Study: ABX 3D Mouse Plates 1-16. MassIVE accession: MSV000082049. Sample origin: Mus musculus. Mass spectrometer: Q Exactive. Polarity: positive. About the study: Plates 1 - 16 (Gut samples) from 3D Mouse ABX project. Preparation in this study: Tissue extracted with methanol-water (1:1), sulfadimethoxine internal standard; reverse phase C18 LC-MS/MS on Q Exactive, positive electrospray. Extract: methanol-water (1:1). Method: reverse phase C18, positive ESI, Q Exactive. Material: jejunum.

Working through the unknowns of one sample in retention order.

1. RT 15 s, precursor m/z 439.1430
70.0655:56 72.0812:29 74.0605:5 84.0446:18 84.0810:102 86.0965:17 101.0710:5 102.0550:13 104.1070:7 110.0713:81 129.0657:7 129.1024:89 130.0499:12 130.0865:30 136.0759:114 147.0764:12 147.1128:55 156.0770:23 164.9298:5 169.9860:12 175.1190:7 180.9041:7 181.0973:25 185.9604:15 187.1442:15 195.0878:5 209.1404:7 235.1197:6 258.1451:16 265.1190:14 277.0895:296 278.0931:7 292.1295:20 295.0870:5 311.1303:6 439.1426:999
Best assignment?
Best ion formula, uncertain: C16H24N4NaO9+. Another ion of the same compound would help confirm this. Confidence 0.67.
Peaks:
- m/z 70.0655 C4H8N+
- m/z 72.0812 C4H10N+
- m/z 84.0446 C4H6NO+
- m/z 84.0810 C5H10N+
- m/z 86.0965 C5H12N+
- m/z 102.0550 C4H8NO2+
- m/z 110.0713 C5H8N3+
- m/z 130.0499 C5H8NO3+
- m/z 130.0865 C6H12NO2+
- m/z 136.0759 C8H10NO+
- m/z 147.0764 C5H11N2O3+
- m/z 147.1128 C6H15N2O2+
- m/z 156.0770 C6H10N3O2+
- m/z 181.0973 C9H13N2O2+
- m/z 187.1442 C9H19N2O2+
- m/z 258.1451 C11H20N3O4+
- m/z 265.1190 C13H17N2O4+
- m/z 277.0895 C9H18NaO8+
- m/z 292.1295 C14H18N3O4+
- m/z 439.1426 precursor

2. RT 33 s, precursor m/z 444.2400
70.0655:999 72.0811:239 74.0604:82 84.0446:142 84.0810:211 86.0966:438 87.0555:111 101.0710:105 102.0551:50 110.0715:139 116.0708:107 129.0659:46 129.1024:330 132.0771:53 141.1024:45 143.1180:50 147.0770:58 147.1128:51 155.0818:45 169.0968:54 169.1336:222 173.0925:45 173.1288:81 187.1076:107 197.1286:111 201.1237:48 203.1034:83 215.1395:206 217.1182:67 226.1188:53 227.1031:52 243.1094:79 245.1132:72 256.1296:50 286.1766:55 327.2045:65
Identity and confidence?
By mass alone: 173.1288 C8H17N2O2+, 169.1336 C9H17N2O+, 147.1128 C6H15N2O2+, 147.0770 C5H11N2O3+, 116.0708 C5H10NO2+, 110.0715 C5H8N3+, 102.0551 C4H8NO2+, 101.0710 C4H9N2O+, 87.0555 C3H7N2O+, 86.0966 C5H12N+, 84.0810 C5H10N+, 84.0446 C4H6NO+, 74.0604 C3H8NO+, 72.0811 C4H10N+, 70.0655 C4H8N+. Often a marker: 86.0966 (leucine or isoleucine immonium), 84.0810 (lysine or pipecolate immonium), 70.0655 (proline immonium); isomers are possible.

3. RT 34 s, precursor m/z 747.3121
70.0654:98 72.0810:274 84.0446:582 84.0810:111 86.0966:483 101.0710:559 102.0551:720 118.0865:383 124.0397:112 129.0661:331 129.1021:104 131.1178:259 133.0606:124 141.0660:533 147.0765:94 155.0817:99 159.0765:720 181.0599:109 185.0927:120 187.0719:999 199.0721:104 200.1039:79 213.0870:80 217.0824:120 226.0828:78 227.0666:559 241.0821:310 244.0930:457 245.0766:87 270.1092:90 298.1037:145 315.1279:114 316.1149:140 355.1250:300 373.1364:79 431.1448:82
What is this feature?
Best ion formula, uncertain: C28H52N8NaO10S2+. Another ion of the same compound would help confirm this. Confidence 0.69.
Peaks:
- m/z 70.0654 C4H8N+
- m/z 72.0810 C4H10N+
- m/z 84.0446 C4H6NO+
- m/z 84.0810 C5H10N+
- m/z 86.0966 C5H12N+
- m/z 101.0710 C4H9N2O+
- m/z 102.0551 C4H8NO2+
- m/z 118.0865 C5H12NO2+
- m/z 124.0397 C6H6NO2+
- m/z 129.0661 C5H9N2O2+
- m/z 131.1178 C6H15N2O+
- m/z 133.0606 C4H9N2O3+
- m/z 141.0660 C6H9N2O2+
- m/z 147.0765 C5H11N2O3+
- m/z 155.0817 C7H11N2O2+
- m/z 159.0765 C6H11N2O3+
- m/z 226.0828 C9H12N3O4+

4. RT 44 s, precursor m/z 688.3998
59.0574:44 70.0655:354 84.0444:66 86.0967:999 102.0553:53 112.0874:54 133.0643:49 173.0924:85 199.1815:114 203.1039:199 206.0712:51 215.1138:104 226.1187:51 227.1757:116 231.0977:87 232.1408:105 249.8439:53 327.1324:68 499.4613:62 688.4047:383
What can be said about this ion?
C29H54N9O10+; most likely C29H53N9O10 as [M+H]+. No structure assigned. Confidence 0.78.
Peaks:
- m/z 70.0655 C4H8N+
- m/z 84.0444 C4H6NO+
- m/z 86.0967 C5H12N+
- m/z 102.0553 C4H8NO2+
- m/z 112.0874 C5H10N3+
- m/z 133.0643 C9H9O+
- m/z 173.0924 C7H13N2O3+
- m/z 199.1815 C11H23N2O+
- m/z 203.1039 C9H11N6+
- m/z 206.0712 C13H8N3+
- m/z 215.1138 C8H15N4O3+
- m/z 226.1187 C10H16N3O3+
- m/z 227.1757 C12H23N2O2+
- m/z 231.0977 C9H15N2O5+
- m/z 232.1408 C8H18N5O3+
- m/z 327.1324 C14H15N8O2+
- m/z 688.4047 precursor

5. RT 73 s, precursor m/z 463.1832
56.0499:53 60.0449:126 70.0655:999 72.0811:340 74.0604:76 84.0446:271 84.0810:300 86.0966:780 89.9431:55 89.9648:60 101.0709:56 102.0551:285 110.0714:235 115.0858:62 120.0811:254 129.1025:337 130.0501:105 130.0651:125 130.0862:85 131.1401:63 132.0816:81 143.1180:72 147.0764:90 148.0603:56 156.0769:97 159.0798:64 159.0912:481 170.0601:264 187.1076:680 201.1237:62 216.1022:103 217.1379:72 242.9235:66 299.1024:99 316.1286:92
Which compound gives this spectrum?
Best ion formula, uncertain: C21H27N4O8+. Another ion of the same compound would help confirm this. Confidence 0.74.
Peaks:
- m/z 56.0499 C3H6N+
- m/z 60.0449 C2H6NO+
- m/z 70.0655 C4H8N+
- m/z 72.0811 C4H10N+
- m/z 74.0604 C3H8NO+
- m/z 84.0446 C4H6NO+
- m/z 84.0810 C5H10N+
- m/z 86.0966 C5H12N+
- m/z 101.0709 C4H9N2O+
- m/z 102.0551 C4H8NO2+
- m/z 110.0714 C5H8N3+
- m/z 115.0858 C5H11N2O+
- m/z 120.0811 C8H10N+
- m/z 130.0501 C5H8NO3+
- m/z 130.0651 C9H8N+
- m/z 130.0862 C6H12NO2+
- m/z 132.0816 C9H10N+
- m/z 143.1180 C7H15N2O+
- m/z 147.0764 C5H11N2O3+
- m/z 148.0603 C5H10NO4+
- m/z 156.0769 C6H10N3O2+
- m/z 159.0798 C11H11O+
- m/z 159.0912 C10H11N2+
- m/z 170.0601 C11H8NO+
- m/z 187.1076 C8H15N2O3+
- m/z 201.1237 C9H17N2O3+
- m/z 216.1022 C13H14NO2+
- m/z 299.1024 C16H15N2O4+
- m/z 316.1286 C16H18N3O4+

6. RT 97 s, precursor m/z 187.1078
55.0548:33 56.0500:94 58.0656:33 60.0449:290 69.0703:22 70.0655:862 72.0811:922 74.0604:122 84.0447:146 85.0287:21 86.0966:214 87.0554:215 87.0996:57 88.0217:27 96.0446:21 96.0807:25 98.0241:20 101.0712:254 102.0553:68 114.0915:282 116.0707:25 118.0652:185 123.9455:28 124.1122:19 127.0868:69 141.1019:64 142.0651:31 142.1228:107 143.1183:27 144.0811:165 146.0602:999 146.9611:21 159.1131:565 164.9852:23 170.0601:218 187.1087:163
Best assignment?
Ion formula C8H15N2O3+; adduct and structure open. Confidence 0.98.
Peaks:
- m/z 56.0500 C3H6N+
- m/z 60.0449 C2H6NO+
- m/z 70.0655 C4H8N+
- m/z 72.0811 C4H10N+
- m/z 74.0604 C3H8NO+
- m/z 84.0447 C4H6NO+
- m/z 86.0966 C5H12N+
- m/z 87.0554 C3H7N2O+
- m/z 101.0712 C4H9N2O+
- m/z 102.0553 C4H8NO2+
- m/z 114.0915 C6H12NO+
- m/z 127.0868 C6H11N2O+
- m/z 141.1019 C7H13N2O+
- m/z 159.1131 C7H15N2O2+
- m/z 187.1087 precursor
Ranked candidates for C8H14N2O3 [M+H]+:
- 26% 3-(hydroxymethyl)-6-propan-2-ylpiperazine-2,5-dione, CC(C)C1NC(=O)C(CO)NC1=O
- 74% other

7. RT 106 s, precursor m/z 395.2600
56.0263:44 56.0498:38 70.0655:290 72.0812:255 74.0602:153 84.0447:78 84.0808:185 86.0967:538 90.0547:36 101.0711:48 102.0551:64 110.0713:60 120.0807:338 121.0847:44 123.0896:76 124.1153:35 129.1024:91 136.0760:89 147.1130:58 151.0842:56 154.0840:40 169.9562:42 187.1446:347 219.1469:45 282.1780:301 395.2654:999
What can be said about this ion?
By mass alone: 147.1130 C6H15N2O2+, 136.0760 C8H10NO+, 120.0807 C8H10N+, 110.0713 C5H8N3+, 102.0551 C4H8NO2+, 101.0711 C4H9N2O+, 90.0547 C3H8NO2+, 86.0967 C5H12N+, 84.0808 C5H10N+, 84.0447 C4H6NO+, 74.0602 C3H8NO+, 72.0812 C4H10N+, 70.0655 C4H8N+, 56.0498 C3H6N+. Often a marker: 136.0760 (tyrosine immonium), 120.0807 (phenylalanine immonium), 86.0967 (leucine or isoleucine immonium); isomers are possible.

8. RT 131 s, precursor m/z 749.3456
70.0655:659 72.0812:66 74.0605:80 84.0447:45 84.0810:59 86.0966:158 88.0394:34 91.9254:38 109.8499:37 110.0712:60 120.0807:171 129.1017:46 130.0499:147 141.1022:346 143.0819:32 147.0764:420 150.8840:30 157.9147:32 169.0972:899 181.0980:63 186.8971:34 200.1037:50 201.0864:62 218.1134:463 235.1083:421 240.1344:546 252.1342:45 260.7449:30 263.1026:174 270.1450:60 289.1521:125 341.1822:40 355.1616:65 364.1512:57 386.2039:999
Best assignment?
Best ion formula, uncertain: C33H49N8O12+. Class: Polypeptides. Confidence 0.89.
Peaks:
- m/z 70.0655 C4H8N+
- m/z 72.0812 C4H10N+
- m/z 74.0605 C3H8NO+
- m/z 84.0447 C4H6NO+
- m/z 84.0810 C5H10N+
- m/z 86.0966 C5H12N+
- m/z 110.0712 C5H8N3+
- m/z 120.0807 C8H10N+
- m/z 130.0499 C5H8NO3+
- m/z 141.1022 C7H13N2O+
- m/z 147.0764 C5H11N2O3+
- m/z 169.0972 C8H13N2O2+
- m/z 181.0980 C9H13N2O2+
- m/z 200.1037 C8H14N3O3+
- m/z 201.0864 C8H13N2O4+
- m/z 218.1134 C8H16N3O4+
- m/z 235.1083 C12H15N2O3+
- m/z 240.1344 C11H18N3O3+
- m/z 252.1342 C12H18N3O3+
- m/z 263.1026 C13H15N2O4+
- m/z 270.1450 C12H20N3O4+

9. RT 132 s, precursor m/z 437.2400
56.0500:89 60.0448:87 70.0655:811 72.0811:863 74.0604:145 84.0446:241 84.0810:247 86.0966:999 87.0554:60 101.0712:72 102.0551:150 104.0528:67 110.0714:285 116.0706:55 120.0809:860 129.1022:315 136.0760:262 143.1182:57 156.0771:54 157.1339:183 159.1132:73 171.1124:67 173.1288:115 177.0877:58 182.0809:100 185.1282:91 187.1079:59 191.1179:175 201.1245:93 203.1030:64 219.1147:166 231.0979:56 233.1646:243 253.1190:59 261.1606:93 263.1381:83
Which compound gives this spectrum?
C21H33N4O6+; most likely C21H32N4O6 as [M+H]+. No structure assigned. Class: Polypeptides. This scan alone may not settle the call. Confidence 0.86.
Peaks:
- m/z 56.0500 C3H6N+
- m/z 60.0448 C2H6NO+
- m/z 70.0655 C4H8N+
- m/z 72.0811 C4H10N+
- m/z 74.0604 C3H8NO+
- m/z 84.0446 C4H6NO+
- m/z 84.0810 C5H10N+
- m/z 86.0966 C5H12N+
- m/z 87.0554 C3H7N2O+
- m/z 101.0712 C4H9N2O+
- m/z 102.0551 C4H8NO2+
- m/z 110.0714 C5H8N3+
- m/z 116.0706 C5H10NO2+
- m/z 120.0809 C8H10N+
- m/z 136.0760 C8H10NO+
- m/z 143.1182 C7H15N2O+
- m/z 156.0771 C6H10N3O2+
- m/z 157.1339 C8H17N2O+
- m/z 159.1132 C7H15N2O2+
- m/z 171.1124 C8H15N2O2+
- m/z 173.1288 C8H17N2O2+
- m/z 177.0877 C6H13N2O4+
- m/z 182.0809 C9H12NO3+
- m/z 185.1282 C9H17N2O2+
- m/z 187.1079 C8H15N2O3+
- m/z 191.1179 C11H15N2O+
- m/z 201.1245 C9H17N2O3+
- m/z 203.1030 C8H15N2O4+
- m/z 231.0979 C9H15N2O5+
- m/z 233.1646 C14H21N2O+
- m/z 253.1190 C12H17N2O4+
- m/z 261.1606 C15H21N2O2+
Ranked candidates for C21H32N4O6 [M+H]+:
- 11% CC(C)CC(NC(=O)C(N)Cc1ccccc1)C(=O)NC(C)C(=O)NC(CO)C(=O)O (in silico)
- 3% CCC(C)C(NC(=O)C(N)Cc1ccccc1)C(=O)NC(C)C(=O)NC(CO)C(=O)O (in silico)
- 86% other

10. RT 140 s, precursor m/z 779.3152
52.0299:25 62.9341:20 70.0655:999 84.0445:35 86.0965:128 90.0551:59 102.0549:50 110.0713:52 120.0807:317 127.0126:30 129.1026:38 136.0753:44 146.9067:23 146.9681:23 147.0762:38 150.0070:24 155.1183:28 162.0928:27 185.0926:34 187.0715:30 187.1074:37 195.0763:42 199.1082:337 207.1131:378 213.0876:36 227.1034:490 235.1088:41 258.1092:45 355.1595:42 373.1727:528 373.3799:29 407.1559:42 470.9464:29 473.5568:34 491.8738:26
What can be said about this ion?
By mass alone: 120.0807 C8H10N+, 110.0713 C5H8N3+, 102.0549 C4H8NO2+, 90.0551 C3H8NO2+, 86.0965 C5H12N+, 70.0655 C4H8N+. Often a marker: 120.0807 (phenylalanine immonium), 70.0655 (proline immonium); isomers are possible.

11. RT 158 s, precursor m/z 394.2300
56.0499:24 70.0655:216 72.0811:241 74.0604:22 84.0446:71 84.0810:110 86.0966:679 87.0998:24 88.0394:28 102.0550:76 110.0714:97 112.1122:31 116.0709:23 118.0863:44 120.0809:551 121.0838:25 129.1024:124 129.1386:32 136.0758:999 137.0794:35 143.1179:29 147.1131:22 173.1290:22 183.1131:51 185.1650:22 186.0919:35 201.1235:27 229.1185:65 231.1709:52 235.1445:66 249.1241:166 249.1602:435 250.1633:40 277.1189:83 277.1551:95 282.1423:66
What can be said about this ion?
By mass alone: 136.0758 C8H10NO+, 120.0809 C8H10N+, 110.0714 C5H8N3+, 102.0550 C4H8NO2+, 86.0966 C5H12N+, 84.0810 C5H10N+, 84.0446 C4H6NO+, 72.0811 C4H10N+, 70.0655 C4H8N+. Often a marker: 136.0758 (tyrosine immonium), 120.0809 (phenylalanine immonium), 86.0966 (leucine or isoleucine immonium); isomers are possible. Candidate ion formulas, none certain: C15H32N5O7+ (score 0.35, explains 93%).

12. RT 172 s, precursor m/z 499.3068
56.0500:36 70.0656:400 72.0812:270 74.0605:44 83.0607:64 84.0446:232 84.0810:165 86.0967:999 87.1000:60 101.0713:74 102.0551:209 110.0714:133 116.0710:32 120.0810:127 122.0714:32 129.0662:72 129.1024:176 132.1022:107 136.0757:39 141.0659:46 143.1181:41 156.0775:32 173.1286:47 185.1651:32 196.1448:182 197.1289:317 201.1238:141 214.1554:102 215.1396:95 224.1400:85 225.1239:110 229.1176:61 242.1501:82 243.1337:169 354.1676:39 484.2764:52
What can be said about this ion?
By mass alone: 132.1022 C6H14NO2+, 129.0662 C5H9N2O2+, 120.0810 C8H10N+, 110.0714 C5H8N3+, 102.0551 C4H8NO2+, 101.0713 C4H9N2O+, 86.0967 C5H12N+, 84.0810 C5H10N+, 84.0446 C4H6NO+, 83.0607 C4H7N2+, 72.0812 C4H10N+, 70.0656 C4H8N+. Often a marker: 86.0967 (leucine or isoleucine immonium), 84.0810 (lysine or pipecolate immonium), 84.0446 (glutamate or glutamine fragment); isomers are possible.

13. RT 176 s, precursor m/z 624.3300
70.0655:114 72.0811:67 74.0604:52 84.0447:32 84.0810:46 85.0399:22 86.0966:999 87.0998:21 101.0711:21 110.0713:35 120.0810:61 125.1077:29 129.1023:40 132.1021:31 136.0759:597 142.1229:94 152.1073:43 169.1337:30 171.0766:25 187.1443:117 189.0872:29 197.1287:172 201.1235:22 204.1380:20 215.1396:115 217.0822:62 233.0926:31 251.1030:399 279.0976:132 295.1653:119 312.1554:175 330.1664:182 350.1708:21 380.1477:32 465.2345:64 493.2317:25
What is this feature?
By mass alone: 142.1229 C8H16NO+, 136.0759 C8H10NO+, 120.0810 C8H10N+, 86.0966 C5H12N+, 74.0604 C3H8NO+, 72.0811 C4H10N+, 70.0655 C4H8N+. Often a marker: 136.0759 (tyrosine immonium), 86.0966 (leucine or isoleucine immonium); isomers are possible.

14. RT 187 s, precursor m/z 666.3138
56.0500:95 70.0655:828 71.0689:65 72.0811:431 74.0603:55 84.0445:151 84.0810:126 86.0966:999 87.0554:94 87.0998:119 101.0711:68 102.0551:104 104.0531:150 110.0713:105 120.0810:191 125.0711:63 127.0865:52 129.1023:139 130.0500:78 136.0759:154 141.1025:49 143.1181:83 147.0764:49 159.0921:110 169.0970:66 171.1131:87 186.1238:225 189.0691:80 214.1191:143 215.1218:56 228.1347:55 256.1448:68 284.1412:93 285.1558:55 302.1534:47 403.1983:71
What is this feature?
By mass alone: 171.1131 C8H15N2O2+, 169.0970 C8H13N2O2+, 159.0921 C10H11N2+, 143.1181 C7H15N2O+, 136.0759 C8H10NO+, 130.0500 C5H8NO3+, 127.0865 C6H11N2O+, 125.0711 C6H9N2O+, 120.0810 C8H10N+, 110.0713 C5H8N3+, 102.0551 C4H8NO2+, 101.0711 C4H9N2O+, 87.0554 C3H7N2O+, 86.0966 C5H12N+, 84.0810 C5H10N+, 84.0445 C4H6NO+, 74.0603 C3H8NO+, 72.0811 C4H10N+, 70.0655 C4H8N+, 56.0500 C3H6N+. Often a marker: 136.0759 (tyrosine immonium), 120.0810 (phenylalanine immonium), 86.0966 (leucine or isoleucine immonium); isomers are possible. Candidate ion formulas, none certain: C34H44N5O9+ (score 0.09, explains 91%).

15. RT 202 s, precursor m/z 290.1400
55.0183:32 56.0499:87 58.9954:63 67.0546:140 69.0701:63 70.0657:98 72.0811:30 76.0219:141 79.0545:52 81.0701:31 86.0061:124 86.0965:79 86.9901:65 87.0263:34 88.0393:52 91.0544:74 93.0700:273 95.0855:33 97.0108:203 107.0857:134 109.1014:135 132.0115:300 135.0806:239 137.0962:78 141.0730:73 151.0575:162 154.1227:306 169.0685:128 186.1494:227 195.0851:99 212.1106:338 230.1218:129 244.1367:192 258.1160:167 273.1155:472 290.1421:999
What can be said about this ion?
By mass alone: 154.1227 C9H16NO+, 137.0962 C9H13O+, 135.0806 C9H11O+, 109.1014 C8H13+, 107.0857 C8H11+, 95.0855 C7H11+, 93.0700 C7H9+, 91.0544 C7H7+, 88.0393 C3H6NO2+, 86.0965 C5H12N+, 81.0701 C6H9+, 79.0545 C6H7+, 72.0811 C4H10N+, 70.0657 C4H8N+, 69.0701 C5H9+, 67.0546 C5H7+, 56.0499 C3H6N+, 55.0183 C3H3O+. Often a marker: 91.0544 (benzyl or tropylium), 86.0965 (leucine or isoleucine immonium), 70.0657 (proline immonium); isomers are possible.

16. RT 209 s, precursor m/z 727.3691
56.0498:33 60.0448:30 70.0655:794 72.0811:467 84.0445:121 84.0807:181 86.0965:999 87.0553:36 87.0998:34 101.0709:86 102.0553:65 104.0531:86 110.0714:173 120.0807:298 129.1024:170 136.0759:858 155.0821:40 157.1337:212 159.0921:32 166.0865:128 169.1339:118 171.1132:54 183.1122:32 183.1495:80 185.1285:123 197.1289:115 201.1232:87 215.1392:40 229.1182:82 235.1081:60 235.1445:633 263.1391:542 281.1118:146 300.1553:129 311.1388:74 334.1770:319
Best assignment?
By mass alone: 171.1132 C8H15N2O2+, 169.1339 C9H17N2O+, 157.1337 C8H17N2O+, 136.0759 C8H10NO+, 120.0807 C8H10N+, 110.0714 C5H8N3+, 102.0553 C4H8NO2+, 101.0709 C4H9N2O+, 86.0965 C5H12N+, 84.0807 C5H10N+, 84.0445 C4H6NO+, 72.0811 C4H10N+, 70.0655 C4H8N+. Often a marker: 136.0759 (tyrosine immonium), 120.0807 (phenylalanine immonium), 110.0714 (histidine immonium); isomers are possible.
